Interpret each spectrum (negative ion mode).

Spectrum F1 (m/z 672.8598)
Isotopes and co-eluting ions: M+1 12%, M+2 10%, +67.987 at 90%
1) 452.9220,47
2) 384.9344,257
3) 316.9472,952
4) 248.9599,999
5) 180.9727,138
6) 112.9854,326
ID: Reads as inorganic or metal-containing ion. (p = 0.80). Retention 1.1 min. Collision energy 20.

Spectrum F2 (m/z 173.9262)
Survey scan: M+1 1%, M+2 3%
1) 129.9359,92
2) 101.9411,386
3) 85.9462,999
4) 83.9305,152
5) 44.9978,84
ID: Reads as inorganic or metal-containing ion. (p = 0.80). Retention 0.9 min. Collision energy 20.

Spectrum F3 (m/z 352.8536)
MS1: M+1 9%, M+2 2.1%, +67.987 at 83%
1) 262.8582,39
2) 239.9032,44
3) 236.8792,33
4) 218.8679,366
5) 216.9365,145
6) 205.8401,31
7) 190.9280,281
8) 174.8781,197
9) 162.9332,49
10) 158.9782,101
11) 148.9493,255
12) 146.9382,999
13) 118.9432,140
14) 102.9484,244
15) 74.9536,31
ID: Reads as inorganic or metal-containing ion. (p = 0.80). Retention 0.9 min. Collision energy 20.

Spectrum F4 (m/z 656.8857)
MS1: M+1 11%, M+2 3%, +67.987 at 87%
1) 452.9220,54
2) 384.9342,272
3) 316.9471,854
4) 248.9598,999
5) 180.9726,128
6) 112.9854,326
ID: Reads as inorganic or metal-containing ion. (p = 0.80). Retention 1.0 min. Collision energy 20.

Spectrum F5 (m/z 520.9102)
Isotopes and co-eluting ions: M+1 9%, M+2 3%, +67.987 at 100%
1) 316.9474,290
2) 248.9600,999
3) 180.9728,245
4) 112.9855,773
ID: Reads as inorganic or metal-containing ion. (p = 0.80). Retention 1.0 min. Collision energy 20.

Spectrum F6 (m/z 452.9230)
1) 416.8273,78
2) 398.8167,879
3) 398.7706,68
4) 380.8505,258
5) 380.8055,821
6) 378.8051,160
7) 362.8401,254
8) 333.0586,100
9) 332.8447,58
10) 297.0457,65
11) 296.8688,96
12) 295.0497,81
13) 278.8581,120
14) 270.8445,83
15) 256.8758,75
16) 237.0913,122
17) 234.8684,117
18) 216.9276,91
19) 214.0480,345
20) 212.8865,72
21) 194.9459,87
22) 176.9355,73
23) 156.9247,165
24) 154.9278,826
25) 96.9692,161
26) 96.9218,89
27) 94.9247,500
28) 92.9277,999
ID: Reads as inorganic or metal-containing ion. (p = 0.80) The spectrum may be mixed. Retention 1.1 min. Collision energy 20.

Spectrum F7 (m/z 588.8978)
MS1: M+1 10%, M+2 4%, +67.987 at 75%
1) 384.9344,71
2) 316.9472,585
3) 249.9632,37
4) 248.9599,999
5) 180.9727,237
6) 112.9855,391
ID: Reads as inorganic or metal-containing ion. (p = 0.80). Retention 1.0 min. Collision energy 20.

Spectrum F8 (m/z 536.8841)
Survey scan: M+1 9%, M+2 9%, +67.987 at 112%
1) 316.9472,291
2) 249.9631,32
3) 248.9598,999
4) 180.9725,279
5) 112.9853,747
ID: Reads as inorganic or metal-containing ion. (p = 0.80). Retention 1.0 min. Collision energy 20.

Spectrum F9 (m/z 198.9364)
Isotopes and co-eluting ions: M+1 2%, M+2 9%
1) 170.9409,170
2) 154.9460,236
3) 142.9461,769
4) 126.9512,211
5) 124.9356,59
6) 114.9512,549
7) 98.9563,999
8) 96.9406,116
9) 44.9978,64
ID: Reads as inorganic or metal-containing ion. (p = 0.80). Retention 0.9 min. Collision energy 20.

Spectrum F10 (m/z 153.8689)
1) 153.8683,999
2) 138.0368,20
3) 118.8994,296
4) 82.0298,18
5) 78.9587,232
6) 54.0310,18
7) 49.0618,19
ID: Reads as inorganic or metal-containing ion. A better scan would help confirm this. (p = 0.78). Retention 1.2 min. Collision energy 35.

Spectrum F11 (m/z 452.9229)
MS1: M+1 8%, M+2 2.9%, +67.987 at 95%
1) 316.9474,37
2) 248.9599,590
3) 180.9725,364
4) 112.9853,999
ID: Reads as inorganic or metal-containing ion. (p = 0.80). Retention 1.0 min. Collision energy 20.

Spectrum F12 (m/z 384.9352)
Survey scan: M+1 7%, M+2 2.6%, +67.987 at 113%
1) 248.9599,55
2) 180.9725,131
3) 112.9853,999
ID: Probably not a sample metabolite as such: salt cluster ion, C6O6F9Na2-. (p = 0.96). Retention 1.0 min. Collision energy 20.

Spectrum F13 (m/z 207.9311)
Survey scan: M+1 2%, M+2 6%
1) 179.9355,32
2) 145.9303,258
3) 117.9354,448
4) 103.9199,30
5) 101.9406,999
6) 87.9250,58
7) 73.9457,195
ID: Reads as inorganic or metal-containing ion. (p = 0.80). Retention 1.0 min. Collision energy 20.

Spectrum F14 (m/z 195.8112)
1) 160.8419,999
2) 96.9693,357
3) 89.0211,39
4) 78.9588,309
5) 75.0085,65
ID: Reads as inorganic or metal-containing ion. (p = 0.80). Retention 1.2 min. Collision energy 35.

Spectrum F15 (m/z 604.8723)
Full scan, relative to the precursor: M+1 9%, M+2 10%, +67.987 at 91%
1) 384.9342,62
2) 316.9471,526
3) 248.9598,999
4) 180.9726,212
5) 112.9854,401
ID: Reads as inorganic or metal-containing ion. (p = 0.80). Retention 1.0 min. Collision energy 20.

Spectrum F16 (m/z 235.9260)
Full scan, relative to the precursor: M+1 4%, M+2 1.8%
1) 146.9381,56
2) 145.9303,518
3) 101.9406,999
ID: Reads as inorganic or metal-containing ion. (p = 0.80). Retention 0.9 min. Collision energy 20.

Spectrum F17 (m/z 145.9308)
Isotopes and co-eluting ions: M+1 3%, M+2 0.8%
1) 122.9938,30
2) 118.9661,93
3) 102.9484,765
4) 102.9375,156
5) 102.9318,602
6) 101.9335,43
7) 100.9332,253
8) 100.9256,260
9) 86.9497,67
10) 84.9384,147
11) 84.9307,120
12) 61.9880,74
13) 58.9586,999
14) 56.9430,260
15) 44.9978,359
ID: Reads as inorganic or metal-containing ion. (p = 0.80). Retention 0.9 min. Collision energy 20.

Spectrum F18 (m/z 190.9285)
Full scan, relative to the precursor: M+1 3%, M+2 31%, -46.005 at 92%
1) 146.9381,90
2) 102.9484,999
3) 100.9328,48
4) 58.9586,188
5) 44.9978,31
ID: Reads as inorganic or metal-containing ion. (p = 0.80). Retention 0.9 min. Collision energy 20.

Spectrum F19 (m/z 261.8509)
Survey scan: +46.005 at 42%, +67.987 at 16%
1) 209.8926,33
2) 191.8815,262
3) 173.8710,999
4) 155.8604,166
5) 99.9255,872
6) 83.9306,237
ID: Reads as inorganic or metal-containing ion. (p = 0.80). Retention 0.9 min. Collision energy 20.

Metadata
Organism: Homo sapiens
Mass spectrometer: Thermo Orbitrap Fusion Lumos Tribrid
Preparation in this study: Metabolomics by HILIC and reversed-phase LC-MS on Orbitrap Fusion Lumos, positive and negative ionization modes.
Treatment: untreated control
Method: reversed-phase negative mode
Health: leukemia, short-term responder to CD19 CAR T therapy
Material: CAR-T cells
Dataset: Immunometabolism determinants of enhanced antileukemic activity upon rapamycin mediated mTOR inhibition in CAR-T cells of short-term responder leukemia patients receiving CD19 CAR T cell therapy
